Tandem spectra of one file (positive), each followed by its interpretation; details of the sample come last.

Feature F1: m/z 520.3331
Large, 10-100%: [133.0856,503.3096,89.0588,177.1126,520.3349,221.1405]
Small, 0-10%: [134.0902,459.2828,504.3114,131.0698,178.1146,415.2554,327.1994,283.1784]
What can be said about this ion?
[M+NH4]+ of C22H46O12, probably undecaethylene glycol, OCCOCCOCCOCCOCCOCCOCCOCCOCCOCCOCCO. Estimated probability 0.84. Retention 152 s.
Annotated peaks: 89.0588 = C4H9O2+ | 131.0698 = C6H11O3+ | 133.0856 = C6H13O3+ | 177.1126 = C8H17O4+ | 221.1405 = C13H19NO2+• | 327.1994 = C14H31O8+ loss of C8H19NO4 | 520.3349 = C22H50NO12+ precursor
Chance of each structure for C22H46O12 [M+NH4]+: undecaethylene glycol, OCCOCCOCCOCCOCCOCCOCCOCCOCCOCCOCCO, p=84% | something else, p=16%

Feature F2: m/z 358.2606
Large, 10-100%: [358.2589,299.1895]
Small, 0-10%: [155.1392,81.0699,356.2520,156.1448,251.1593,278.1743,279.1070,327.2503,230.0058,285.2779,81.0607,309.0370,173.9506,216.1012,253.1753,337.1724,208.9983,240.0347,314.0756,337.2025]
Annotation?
Low-mass fragments fit 81.0699 C6H9+. Retention 188 s.

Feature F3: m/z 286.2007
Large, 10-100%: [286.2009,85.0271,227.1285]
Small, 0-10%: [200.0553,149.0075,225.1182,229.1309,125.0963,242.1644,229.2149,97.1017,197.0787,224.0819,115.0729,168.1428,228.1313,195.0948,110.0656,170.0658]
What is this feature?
Composition C15H28NO4+; not identified further. Retention 165 s.

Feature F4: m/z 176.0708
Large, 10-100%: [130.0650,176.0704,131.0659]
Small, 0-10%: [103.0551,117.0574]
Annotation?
[M+H]+ of C10H9NO2, probably Indole-3-acetic acid, O=C(O)Cc1c[nH]c2ccccc12. Likely class: Indoles and derivatives. Estimated probability 0.71. Retention 161 s.
Annotated peaks: 130.0650 = C9H8N+ indolylmethyl (quinolinium) | 176.0704 = C10H10NO2+ precursor
Chance of each structure for C10H9NO2 [M+H]+: Indole-3-acetic acid, O=C(O)Cc1c[nH]c2ccccc12, p=71% | something else, p=29%

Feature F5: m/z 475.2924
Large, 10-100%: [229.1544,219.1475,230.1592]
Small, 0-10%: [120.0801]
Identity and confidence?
Ion formula probably C25H39N4O5+. Estimated probability 0.66. Retention 163 s.
Annotated peaks: 120.0801 = C8H10N+ | 229.1544 = C11H21N2O3+

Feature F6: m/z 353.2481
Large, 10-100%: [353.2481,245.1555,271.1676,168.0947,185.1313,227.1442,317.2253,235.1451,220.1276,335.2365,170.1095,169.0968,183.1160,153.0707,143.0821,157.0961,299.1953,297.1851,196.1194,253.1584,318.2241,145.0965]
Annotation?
Ion formula probably C24H33O2+. May be an in-source fragment. Retention 195 s.

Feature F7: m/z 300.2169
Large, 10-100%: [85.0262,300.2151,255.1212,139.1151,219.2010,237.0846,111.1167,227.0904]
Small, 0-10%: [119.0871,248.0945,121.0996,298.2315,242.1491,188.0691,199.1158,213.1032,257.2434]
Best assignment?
Composition C16H30NO4+; not identified further. A better scan would help confirm this. Some main peaks are unassigned, so the spectrum may be mixed. Retention 172 s.

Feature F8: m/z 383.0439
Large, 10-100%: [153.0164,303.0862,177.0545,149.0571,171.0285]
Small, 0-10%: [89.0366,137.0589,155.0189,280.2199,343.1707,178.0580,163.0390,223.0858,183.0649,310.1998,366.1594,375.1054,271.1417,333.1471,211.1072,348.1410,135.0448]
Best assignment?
Ion formula probably C16H15O9S+. Some main peaks are unassigned, so the spectrum may be mixed. Retention 166 s.

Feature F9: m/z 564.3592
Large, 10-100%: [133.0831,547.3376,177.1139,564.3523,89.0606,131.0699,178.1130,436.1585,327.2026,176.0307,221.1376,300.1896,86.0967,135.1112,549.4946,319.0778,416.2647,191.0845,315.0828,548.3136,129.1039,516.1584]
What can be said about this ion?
Composition C24H54NO13+; not identified further. Retention 155 s.

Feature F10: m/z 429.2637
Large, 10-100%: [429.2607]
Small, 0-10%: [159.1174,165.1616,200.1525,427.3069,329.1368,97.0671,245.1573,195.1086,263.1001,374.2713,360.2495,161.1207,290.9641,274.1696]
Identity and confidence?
Ion formula probably C26H37O5+. Retention 197 s.

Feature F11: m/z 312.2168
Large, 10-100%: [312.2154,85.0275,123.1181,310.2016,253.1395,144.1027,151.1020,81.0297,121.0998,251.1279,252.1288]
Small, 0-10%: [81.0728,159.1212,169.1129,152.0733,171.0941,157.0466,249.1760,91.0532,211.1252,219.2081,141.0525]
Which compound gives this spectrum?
Ion formula probably C17H30NO4+. A better scan would help confirm this. Retention 170 s.

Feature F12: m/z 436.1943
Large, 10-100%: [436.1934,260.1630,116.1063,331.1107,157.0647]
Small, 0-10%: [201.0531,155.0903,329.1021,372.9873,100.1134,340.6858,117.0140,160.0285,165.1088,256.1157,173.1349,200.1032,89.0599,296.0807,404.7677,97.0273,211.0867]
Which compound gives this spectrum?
Neutral losses: C6H8O6 to 260.1630. Low-mass fragments fit 89.0599 C4H9O2+. Commonly read as 89.0599 (polyethylene glycol unit), though other structures fit. Retention 163 s.

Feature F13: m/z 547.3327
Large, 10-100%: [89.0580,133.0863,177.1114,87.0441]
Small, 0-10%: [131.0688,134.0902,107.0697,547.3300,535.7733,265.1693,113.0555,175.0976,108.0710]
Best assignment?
Composition C24H51O13+; not identified further. Likely class: Organooxygen compounds. A better scan would help confirm this. Estimated probability 0.96. Retention 154 s.
Annotated peaks: 87.0441 = C4H7O2+ | 107.0697 = C4H11O3+ | 133.0863 = C6H13O3+ | 177.1114 = C8H17O4+ | 547.3300 = C24H51O13+ precursor

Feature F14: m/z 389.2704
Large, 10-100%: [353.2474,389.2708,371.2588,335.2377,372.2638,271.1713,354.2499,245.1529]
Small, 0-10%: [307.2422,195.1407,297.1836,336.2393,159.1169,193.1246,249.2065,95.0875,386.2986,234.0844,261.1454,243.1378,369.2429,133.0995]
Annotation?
Neutral losses: H2O to 371.2588, 2 H2O to 353.2474, 3 H2O to 335.2377. Ranked ion formulas (unconfirmed): C24H37O4+, score 0.79. Under C24H37O4+: assigned ions: 371.2588 C24H35O3+, 353.2474 C24H33O2+, 335.2377 C24H31O+, 307.2422 C23H31+, 249.2065 C13H29O4+, 245.1529 C16H21O2+, 243.1378 C16H19O2+, 159.1169 C12H15+. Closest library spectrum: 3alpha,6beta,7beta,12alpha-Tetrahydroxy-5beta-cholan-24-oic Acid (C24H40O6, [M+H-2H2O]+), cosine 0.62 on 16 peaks; too weak to name it. Retention 197 s.

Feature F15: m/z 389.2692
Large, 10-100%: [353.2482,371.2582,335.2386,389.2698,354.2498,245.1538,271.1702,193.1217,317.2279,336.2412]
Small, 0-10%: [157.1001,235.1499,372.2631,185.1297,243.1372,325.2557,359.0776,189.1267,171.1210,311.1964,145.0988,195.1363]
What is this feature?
Composition C24H37O4+; not identified further. Likely class: Steroids and steroid derivatives. A better scan would help confirm this. Estimated probability 0.98. Retention 195 s.
Annotated peaks: 157.1001 = C12H13+ | 189.1267 = C13H17O+ | 193.1217 = C12H17O2+ loss of C12H20O2 | 243.1372 = C16H19O2+ loss of C8H18O2 | 245.1538 = C16H21O2+ loss of C8H16O2 | 271.1702 = C18H23O2+ loss of C6H14O2 | 353.2482 = C24H33O2+ loss of 2 H2O | 371.2582 = C24H35O3+ loss of H2O | 389.2698 = C24H37O4+ precursor
Chance of each structure: 3,12-Diketocholanic acid, CC(CCC(=O)O)C1CCC2C3CCC4CC(=O)CCC4(C)C3CC(=O)C12C as [M+H]+, p=24% | 7-Ketodeoxycholic acid, CC(CCC(=O)O)C1CCC2C3C(=O)CC4CC(O)CCC4(C)C3CC(O)C12C as [M+H-H2O]+, p=7% | 3beta-Hydroxy-11-oxo-5beta-chol-8-en-24-oic Acid, CC(CCC(=O)O)C1CCC2C3=C(C(=O)CC21C)C1(C)CCC(O)CC1CC3 as [M+H]+, p=6% | 3alpha-Hydroxy-15-oxo-5beta-chol-8-en-24-oic Acid, CC(CCC(=O)O)C1CC(=O)C2C3=C(CCC21C)C1(C)CCC(O)CC1CC3 as [M+H]+, p=6% | something else, p=57%

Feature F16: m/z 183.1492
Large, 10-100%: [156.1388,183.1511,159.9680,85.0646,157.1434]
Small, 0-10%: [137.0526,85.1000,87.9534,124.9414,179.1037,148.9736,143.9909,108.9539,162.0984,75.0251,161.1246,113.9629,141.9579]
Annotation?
Neutral losses: HCN to 156.1388. Low-mass fragments fit 156.1388 C9H18NO+. Ranked ion formulas (unconfirmed): C10H19N2O+, score 0.09. Retention 169 s.

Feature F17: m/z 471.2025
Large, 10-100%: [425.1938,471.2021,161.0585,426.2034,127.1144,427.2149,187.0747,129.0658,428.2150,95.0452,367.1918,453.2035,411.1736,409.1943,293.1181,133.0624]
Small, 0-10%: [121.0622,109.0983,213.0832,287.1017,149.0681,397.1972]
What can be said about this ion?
[M+H]+ of C26H30O8; best candidate, uncertain: Limonin, CC1(C)OC2CC(=O)OCC23C1CC(=O)C1(C)C3CCC2(C)C(c3ccoc3)OC(=O)C3OC321. Likely class: Steroids and steroid derivatives. Estimated probability 0.58. Retention 159 s.
Annotated peaks: 161.0585 = C10H9O2+ | 187.0747 = C12H11O2+ | 293.1181 = C19H17O3+ loss of C7H14O5 | 367.1918 = C23H27O4+ loss of C3H4O4 | 425.1938 = C25H29O6+ loss of CH2O2 | 426.2034 = C25H30O6+• | 471.2021 = C26H31O8+ precursor
Chance of each structure for C26H30O8 [M+H]+: Limonin, CC1(C)OC2CC(=O)OCC23C1CC(=O)C1(C)C3CCC2(C)C(c3ccoc3)OC(=O)C3OC321, p=58% | CC1(C)OC2CC(=O)OCC23C1CC(=O)C1(C)C3CCC2(C)C(c3ccco3)OC(=O)C3OC321, p=8% | CC1(C)OC2CCC(=O)OC23C1CC(=O)C1(C)C3CCC2(C)C(c3ccoc3)OC(=O)C3OC321, p=7% | CC1(O)CC2CC(=O)OCC23C1CC(=O)C1(C)C3CCC2(C)C(c3ccoc3)OC(=O)C3OC321, p=4% | CC1(C)OC2CC(=O)OCC23C1C(=O)CC1(C)C3CCC2(C)C(c3ccoc3)OC(=O)C3OC321, p=4% | something else, p=19%

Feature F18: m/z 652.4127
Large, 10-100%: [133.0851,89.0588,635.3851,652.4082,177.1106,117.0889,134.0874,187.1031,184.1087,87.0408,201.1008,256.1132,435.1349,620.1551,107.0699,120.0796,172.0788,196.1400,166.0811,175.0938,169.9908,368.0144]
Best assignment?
[M+NH4]+ of C28H58O15, probably HO-PEG14-OH, OCCOCCOCCOCCOCCOCCOCCOCCOCCOCCOCCOCCOCCOCCO. Retention 158 s.

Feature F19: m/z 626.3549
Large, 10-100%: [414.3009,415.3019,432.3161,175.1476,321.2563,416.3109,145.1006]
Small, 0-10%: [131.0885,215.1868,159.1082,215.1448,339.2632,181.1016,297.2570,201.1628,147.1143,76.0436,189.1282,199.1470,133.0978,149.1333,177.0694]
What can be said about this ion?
Ion C32H52NO11+, likely [M+H]+ of C32H51NO11; structure open. Likely class: Steroids and steroid derivatives. Estimated probability 0.81. Retention 188 s.
Annotated peaks: 145.1006 = C11H13+ | 149.1333 = C11H17+ | 175.1476 = C13H19+ | 177.0694 = C14H9+ | 181.1016 = C14H13+ | 199.1470 = C15H19+ | 201.1628 = C15H21+ | 297.2570 = C22H33+ | 321.2563 = C24H33+ | 414.3009 = C26H40NO3+
Chance of each structure for C32H51NO11 [M+H]+: Glycochenodeoxycholic acid 3-glucuronide, CC(CCC(=O)NCC(=O)O)C1CCC2C3C(O)CC4CC(OC5OC(C(=O)O)C(O)C(O)C5O)CCC4(C)C3CCC12C, p=29% | CC(CCC(=O)NCC(=O)O)C1CCC2C3CCC4CC(OC5OC(C(=O)O)C(O)C(O)C5O)CCC4(C)C3CC(O)C12C (in silico), p=9% | something else, p=62%

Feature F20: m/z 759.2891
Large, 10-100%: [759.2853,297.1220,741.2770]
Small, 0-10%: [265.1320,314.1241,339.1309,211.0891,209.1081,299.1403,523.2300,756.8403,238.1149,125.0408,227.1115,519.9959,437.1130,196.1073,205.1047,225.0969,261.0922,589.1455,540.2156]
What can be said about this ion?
Neutral losses: H2O to 741.2770. Retention 193 s.

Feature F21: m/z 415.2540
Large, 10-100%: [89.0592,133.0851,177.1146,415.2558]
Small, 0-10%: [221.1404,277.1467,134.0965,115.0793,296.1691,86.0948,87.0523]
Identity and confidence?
[M+H]+ of C18H38O10, probably Nonaethylene glycol, OCCOCCOCCOCCOCCOCCOCCOCCOCCO. A better scan would help confirm this. Estimated probability 0.76. Retention 148 s.
Annotated peaks: 89.0592 = C4H9O2+ | 133.0851 = C6H13O3+ | 415.2558 = C18H39O10+ precursor
Chance of each structure for C18H38O10 [M+H]+: Nonaethylene glycol, OCCOCCOCCOCCOCCOCCOCCOCCOCCO, p=76% | OCCOCCOCCOCCOCCOCC(O)CCC(CO)(CO)CO, p=4% | OCCOCCOCCOCC(COCCO)COCCOCCOCCO, p=4% | something else, p=16%

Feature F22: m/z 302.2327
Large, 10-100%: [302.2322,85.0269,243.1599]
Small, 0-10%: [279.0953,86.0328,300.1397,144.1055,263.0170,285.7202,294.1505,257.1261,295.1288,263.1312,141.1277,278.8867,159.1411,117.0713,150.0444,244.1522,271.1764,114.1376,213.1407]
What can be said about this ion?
Ion formula probably C16H32NO4+. Retention 181 s.

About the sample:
Species: Homo sapiens
Instrument: maXis
Method: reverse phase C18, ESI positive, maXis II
Material: feces
Extract: methanol-water (1:1)
Clinical group: liver cirrhosis
Study: twin study
